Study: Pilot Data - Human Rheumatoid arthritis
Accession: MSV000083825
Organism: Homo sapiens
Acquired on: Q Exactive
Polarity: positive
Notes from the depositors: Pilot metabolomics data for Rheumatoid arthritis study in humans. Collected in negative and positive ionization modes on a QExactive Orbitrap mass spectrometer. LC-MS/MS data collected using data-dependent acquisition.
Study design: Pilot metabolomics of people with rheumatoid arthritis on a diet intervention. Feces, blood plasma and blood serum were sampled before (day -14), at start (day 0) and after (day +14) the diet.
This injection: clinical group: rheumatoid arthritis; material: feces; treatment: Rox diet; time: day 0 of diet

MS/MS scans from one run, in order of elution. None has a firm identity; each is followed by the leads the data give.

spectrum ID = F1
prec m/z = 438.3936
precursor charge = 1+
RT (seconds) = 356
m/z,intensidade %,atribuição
64.0669,2,
81.0702,3,C6H9+
95.0856,8,C7H11+
119.0856,3,C9H11+
125.9987,2,
137.0960,2,C9H13O+
154.1227,39,C9H16NO+
166.1228,2,C10H16NO+
215.0574,4,
216.0611,4,
271.0826,3,
272.0886,4,
284.2945,7,C18H38NO+ (loss of C9H14O2)
288.9178,2,
373.1892,4,
374.1923,9,
376.8338,2,
379.7907,2,
397.2621,7,
402.3754,2,
420.3835,44,C27H50NO2+ (loss of H2O)
438.3944,100,C27H52NO3+ precursor
//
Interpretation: Tentatively the lipid Cer 27:2;O2 (C27H51NO3, [M+H]+). (p = 0.69)

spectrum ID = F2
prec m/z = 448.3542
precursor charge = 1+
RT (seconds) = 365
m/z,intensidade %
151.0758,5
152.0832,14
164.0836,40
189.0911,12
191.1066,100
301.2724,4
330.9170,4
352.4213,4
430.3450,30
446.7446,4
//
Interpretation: Formula candidates: C24H51NO4P+ (80% of fragment height); C26H46N3O3+ (71% of fragment height). If right, neutral C24H50NO4P, [M+H]+. Mass differences fit H2O to 430.3450. By mass alone: 151.0758 C9H11O2+.

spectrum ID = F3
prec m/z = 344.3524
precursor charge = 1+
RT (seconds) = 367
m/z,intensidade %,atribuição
57.0704,6,C4H9+
74.0603,100,C3H8NO+
111.9520,6,
327.2304,5,
344.3525,51,C21H46NO2+ precursor
//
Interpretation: Ion formula probably C21H46NO2+. (p = 0.79)
